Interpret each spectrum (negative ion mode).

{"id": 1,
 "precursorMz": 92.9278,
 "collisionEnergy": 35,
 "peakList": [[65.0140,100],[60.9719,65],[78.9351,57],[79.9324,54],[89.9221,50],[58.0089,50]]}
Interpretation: Likely inorganic or metal-containing ion. Eluted at 34 s.

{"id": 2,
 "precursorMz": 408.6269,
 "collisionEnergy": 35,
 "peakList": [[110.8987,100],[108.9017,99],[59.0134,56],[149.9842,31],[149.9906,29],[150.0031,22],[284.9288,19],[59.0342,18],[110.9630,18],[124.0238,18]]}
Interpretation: Likely inorganic or metal-containing ion. This scan alone may not settle the call. Eluted at 38 s.

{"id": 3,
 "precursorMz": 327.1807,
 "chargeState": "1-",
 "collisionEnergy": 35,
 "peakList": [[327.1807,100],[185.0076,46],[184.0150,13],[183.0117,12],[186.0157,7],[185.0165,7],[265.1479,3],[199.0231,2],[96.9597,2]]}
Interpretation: Ion formula probably C18H29O3S-. The selected precursor is its M+2 isotope peak. Eluted at 55 s.

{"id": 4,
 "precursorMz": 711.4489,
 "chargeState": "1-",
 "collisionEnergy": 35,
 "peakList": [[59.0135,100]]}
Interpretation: Ion formula C35H68O12P-; adduct and structure open. Class: Glycerophospholipids. Another ion of the same compound would help confirm this. Eluted at 61 s.
Assigned peaks: 59.0135: C2H3O2-

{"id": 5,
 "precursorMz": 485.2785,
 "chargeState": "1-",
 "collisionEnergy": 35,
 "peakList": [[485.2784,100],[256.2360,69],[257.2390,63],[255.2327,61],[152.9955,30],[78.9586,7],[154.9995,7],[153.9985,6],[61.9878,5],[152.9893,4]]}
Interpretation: Ion formula probably C22H44O9P-. The selected precursor is its M+2 isotope peak. Eluted at 75 s.

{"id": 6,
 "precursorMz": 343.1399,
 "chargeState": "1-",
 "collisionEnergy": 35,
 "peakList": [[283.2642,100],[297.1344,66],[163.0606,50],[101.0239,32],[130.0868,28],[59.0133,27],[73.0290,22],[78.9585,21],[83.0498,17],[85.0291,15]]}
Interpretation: Ion formula C16H23O8-; adduct and structure open. Eluted at 80 s.
Assigned peaks: 59.0133: C2H3O2-; 73.0290: C3H5O2-; 83.0498: C5H7O-; 85.0291: C4H5O2-; 101.0239: C4H5O3-; 163.0606: C6H11O5- loss of C10H12O3; 297.1344: C15H21O6- loss of CH2O2

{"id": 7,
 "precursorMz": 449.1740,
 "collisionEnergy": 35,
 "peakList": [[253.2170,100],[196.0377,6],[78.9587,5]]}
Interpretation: Formula candidates: C24H30ClO6- 0.34. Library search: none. Eluted at 81 s.

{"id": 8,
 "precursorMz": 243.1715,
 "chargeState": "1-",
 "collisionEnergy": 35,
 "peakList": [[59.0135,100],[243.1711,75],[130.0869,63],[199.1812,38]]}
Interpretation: Likely formula C12H24N2O3 ([M-H]-, ion C12H23N2O3-). Eluted at 84 s.
Assigned peaks: 59.0135: C2H3O2- loss of C10H20N2O; 130.0869: C6H12NO2- loss of C6H11NO; 199.1812: C11H23N2O- loss of CO2; 243.1711: C12H23N2O3- precursor

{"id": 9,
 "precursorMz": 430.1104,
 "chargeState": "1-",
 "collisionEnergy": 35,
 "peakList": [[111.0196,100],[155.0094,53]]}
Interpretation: Formula candidates: C16H20N3O11- 0.88. The first would be C16H21N3O11 as [M-H]-. If C16H20N3O11-: fragments: 155.0094 C5H3N2O4-, 111.0196 C4H3N2O2-. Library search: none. Eluted at 153 s.

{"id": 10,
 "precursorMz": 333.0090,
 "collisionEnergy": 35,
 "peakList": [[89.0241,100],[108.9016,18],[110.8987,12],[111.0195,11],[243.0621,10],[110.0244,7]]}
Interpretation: Ion formula C10H6N4NaO8-; adduct and structure open. Another ion of the same compound would help confirm this. The spectrum may be mixed. Eluted at 153 s.

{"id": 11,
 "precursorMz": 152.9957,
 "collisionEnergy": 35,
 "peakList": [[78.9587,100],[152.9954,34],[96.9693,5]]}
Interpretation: Likely inorganic or metal-containing ion. Eluted at 172 s.

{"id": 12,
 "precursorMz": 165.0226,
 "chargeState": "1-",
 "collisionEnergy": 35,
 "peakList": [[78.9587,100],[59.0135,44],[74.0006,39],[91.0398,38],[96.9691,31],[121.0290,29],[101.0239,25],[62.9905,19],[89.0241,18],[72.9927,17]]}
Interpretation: Likely formula C5H10O4S ([M-H]-, ion C5H9O4S-). This scan alone may not settle the call. Eluted at 175 s.
Assigned peaks: 59.0135: C2H3O2- loss of C3H6O2S; 62.9905: CH3OS- loss of C4H6O3; 72.9927: C2HO3- loss of C3H8OS; 89.0241: C3H5O3- loss of C2H4OS; 91.0398: C3H7O3- loss of C2H2OS; 101.0239: C4H5O3- loss of CH4OS
Structure candidates for C5H10O4S [M-H]-, most likely first: 2-hydroxy-4-methylsulfinylbutanoic acid, CS(=O)CCC(O)C(=O)O (10%); something else (90%)

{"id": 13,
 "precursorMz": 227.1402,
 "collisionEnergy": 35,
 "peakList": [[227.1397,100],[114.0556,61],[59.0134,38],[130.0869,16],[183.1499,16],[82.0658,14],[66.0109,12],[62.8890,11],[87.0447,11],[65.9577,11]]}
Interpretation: Ion formula probably C11H19N2O3-. The spectrum may be mixed. Eluted at 178 s.
Assigned peaks: 59.0134: C2H3O2- loss of C9H16N2O; 66.0109: C4H2O-•; 82.0658: C5H8N- loss of C6H11NO3; 87.0447: C4H7O2- loss of C7H12N2O; 114.0556: C5H8NO2- loss of C6H11NO; 130.0869: C6H12NO2- loss of C5H7NO; 183.1499: C10H19N2O- loss of CO2; 227.1397: C11H19N2O3- precursor
Structure candidates for C11H20N2O3 [M-H]-, most likely first: H-Ile-Pro-OH, CCC(C)C(N)C(=O)N1CCCC1C(=O)O (43%); Leucylproline, CC(C)CC(N)C(=O)N1CCCC1C(=O)O (18%); something else (39%)

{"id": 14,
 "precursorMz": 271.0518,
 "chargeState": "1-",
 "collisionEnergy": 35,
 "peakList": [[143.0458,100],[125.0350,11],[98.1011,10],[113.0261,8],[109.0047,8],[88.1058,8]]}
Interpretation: Likely formula C8H14N2O6 ([M+Cl]-, ion C8H14ClN2O6-). The selected precursor is its M+2 isotope peak. Eluted at 254 s.

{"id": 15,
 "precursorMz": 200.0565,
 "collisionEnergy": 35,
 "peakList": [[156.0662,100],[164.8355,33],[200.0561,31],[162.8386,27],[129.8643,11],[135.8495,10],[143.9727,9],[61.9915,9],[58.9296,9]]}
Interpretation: Ion formula probably C8H10NO5-. This scan alone may not settle the call. Eluted at 264 s.
Assigned peaks: 156.0662: C7H10NO3- loss of CO2; 200.0561: C8H10NO5- precursor

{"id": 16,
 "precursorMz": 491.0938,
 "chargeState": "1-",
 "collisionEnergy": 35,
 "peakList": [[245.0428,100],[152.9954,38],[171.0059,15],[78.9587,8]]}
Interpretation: Ion formula probably C12H29O16P2-. Eluted at 270 s.
Assigned peaks: 78.9587: O3P-; 152.9954: C3H6O5P-; 171.0059: C3H8O6P-; 245.0428: C6H14O8P-

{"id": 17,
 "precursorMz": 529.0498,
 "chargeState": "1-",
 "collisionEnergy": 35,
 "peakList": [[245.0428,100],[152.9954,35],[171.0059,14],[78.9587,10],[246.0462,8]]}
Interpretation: Formula candidates: C19H18N2O14P- 0.19. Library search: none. Eluted at 273 s.

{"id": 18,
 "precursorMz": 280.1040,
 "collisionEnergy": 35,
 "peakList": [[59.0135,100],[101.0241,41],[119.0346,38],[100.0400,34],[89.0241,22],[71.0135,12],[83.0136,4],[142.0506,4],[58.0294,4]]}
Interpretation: Likely formula C10H19NO8 ([M-H]-, ion C10H18NO8-). Eluted at 281 s.
Assigned peaks: 58.0294: C2H4NO-; 59.0135: C2H3O2-; 71.0135: C3H3O2-; 83.0136: C4H3O2- loss of C6H15NO6; 89.0241: C3H5O3- loss of C7H13NO5; 100.0400: C4H6NO2- loss of C6H12O6; 101.0241: C4H5O3- loss of C6H13NO5; 119.0346: C4H7O4- loss of C6H11NO4; 142.0506: C6H8NO3- loss of C4H10O5
Structure candidates, most likely first: N-(3,4,5,6,7,8-hexahydroxy-1-oxooctan-2-yl)acetamide, CC(=O)NC(C=O)C(O)C(O)C(O)C(O)C(O)CO as [M-H]- (28%); N-Acetyl-D-Mannosamine, CC(=O)NC(C=O)C(O)C(O)C(O)CO as [M+CH3COO]- (9%); O=CC(NC(=O)CC(O)CO)C(O)C(O)C(O)CO as [M-H]- (in silico) (4%); something else (59%)

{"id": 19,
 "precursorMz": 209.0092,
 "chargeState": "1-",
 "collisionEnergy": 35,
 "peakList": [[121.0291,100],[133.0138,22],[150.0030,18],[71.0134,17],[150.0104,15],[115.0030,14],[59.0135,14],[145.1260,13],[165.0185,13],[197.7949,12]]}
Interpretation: Likely formula C9H6O6 ([M-H]-, ion C9H5O6-). Eluted at 356 s.

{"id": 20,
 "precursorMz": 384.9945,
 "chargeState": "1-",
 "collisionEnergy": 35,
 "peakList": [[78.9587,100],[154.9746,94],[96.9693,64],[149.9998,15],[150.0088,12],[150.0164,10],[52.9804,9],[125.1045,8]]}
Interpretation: Ion formula probably C7H15O14P2-. Eluted at 380 s.
Assigned peaks: 78.9587: O3P-; 96.9693: H2O4P-; 154.9746: C2H4O6P-

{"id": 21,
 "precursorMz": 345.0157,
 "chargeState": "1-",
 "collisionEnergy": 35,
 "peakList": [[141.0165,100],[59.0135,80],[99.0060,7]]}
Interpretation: Probably not a sample metabolite as such: salt cluster ion, C8H13O9Na4-. Eluted at 445 s.

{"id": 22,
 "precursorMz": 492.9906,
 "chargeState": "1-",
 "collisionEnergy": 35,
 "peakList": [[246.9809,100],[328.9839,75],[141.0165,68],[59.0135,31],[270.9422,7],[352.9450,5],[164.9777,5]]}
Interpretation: Likely inorganic or metal-containing ion. Eluted at 447 s.

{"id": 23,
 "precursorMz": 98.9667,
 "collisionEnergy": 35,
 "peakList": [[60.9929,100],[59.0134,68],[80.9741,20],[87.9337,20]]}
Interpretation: Ion formula probably CH2ClO3-. The selected precursor is its M+2 isotope peak. The spectrum may be mixed. Eluted at 557 s.

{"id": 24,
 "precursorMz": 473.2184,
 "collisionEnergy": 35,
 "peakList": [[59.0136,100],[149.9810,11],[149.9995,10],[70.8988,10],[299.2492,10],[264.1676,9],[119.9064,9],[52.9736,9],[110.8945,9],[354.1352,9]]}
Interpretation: Ion formula probably C26H33O8-. Eluted at 655 s.
Assigned peaks: 59.0136: C2H3O2-

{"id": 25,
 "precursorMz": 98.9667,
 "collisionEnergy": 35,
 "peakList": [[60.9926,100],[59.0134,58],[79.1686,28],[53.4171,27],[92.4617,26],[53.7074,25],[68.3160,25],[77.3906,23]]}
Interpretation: Ion formula probably CH2ClO3-. The selected precursor is its M+2 isotope peak. Eluted at 679 s.

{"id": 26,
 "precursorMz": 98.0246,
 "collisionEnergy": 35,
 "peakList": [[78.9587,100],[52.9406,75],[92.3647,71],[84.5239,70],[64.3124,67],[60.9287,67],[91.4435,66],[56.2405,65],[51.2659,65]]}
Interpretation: Ion formula probably C4H4NO2-. Some main peaks are unassigned, so the spectrum may be mixed. Eluted at 726 s.

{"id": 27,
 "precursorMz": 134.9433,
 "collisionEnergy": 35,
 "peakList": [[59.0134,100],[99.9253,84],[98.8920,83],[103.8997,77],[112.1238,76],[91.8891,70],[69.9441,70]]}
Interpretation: Likely inorganic or metal-containing ion. The spectrum may be mixed. Eluted at 731 s.

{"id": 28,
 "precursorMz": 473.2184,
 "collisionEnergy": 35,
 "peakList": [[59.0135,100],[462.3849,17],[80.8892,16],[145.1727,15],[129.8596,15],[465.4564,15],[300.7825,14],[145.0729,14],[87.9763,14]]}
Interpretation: Ion formula probably C26H33O8-. Eluted at 786 s.

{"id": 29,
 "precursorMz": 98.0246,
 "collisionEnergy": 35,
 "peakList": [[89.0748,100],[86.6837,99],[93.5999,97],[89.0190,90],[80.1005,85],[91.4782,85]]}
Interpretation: Ion formula probably C4H4NO2-. Some main peaks are unassigned, so the spectrum may be mixed. Eluted at 790 s.

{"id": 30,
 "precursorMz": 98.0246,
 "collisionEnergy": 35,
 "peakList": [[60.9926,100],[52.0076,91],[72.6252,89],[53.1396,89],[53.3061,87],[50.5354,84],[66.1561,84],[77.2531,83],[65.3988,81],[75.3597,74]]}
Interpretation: Ion formula probably C4H4NO2-. Some main peaks are unassigned, so the spectrum may be mixed. Eluted at 839 s.

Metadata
Organism or sample type: Vibrio cholerae
Acquired on: Thermo Fusion Orbitrap
Run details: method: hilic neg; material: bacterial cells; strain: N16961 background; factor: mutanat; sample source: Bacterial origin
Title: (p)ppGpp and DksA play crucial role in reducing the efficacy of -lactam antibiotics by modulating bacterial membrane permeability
